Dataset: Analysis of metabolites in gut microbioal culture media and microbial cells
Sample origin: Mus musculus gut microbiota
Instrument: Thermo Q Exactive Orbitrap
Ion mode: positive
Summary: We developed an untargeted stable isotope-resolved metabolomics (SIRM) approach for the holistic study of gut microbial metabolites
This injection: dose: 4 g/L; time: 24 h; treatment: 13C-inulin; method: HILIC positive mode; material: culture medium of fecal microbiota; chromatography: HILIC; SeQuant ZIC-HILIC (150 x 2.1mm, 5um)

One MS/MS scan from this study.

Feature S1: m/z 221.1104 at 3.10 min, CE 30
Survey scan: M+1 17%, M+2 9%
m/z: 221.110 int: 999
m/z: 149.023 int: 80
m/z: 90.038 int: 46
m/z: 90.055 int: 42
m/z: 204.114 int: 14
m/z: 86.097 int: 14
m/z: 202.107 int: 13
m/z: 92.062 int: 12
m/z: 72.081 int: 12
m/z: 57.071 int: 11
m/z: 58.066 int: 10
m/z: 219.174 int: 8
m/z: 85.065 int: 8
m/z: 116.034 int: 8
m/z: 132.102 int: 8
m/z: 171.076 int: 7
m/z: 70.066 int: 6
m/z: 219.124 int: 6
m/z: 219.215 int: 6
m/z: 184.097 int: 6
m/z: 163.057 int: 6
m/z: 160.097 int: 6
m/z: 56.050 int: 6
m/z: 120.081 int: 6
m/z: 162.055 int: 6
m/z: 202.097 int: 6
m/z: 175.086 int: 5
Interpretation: Ion formula C12H17N2S+; adduct and structure open. This scan alone may not settle the call.
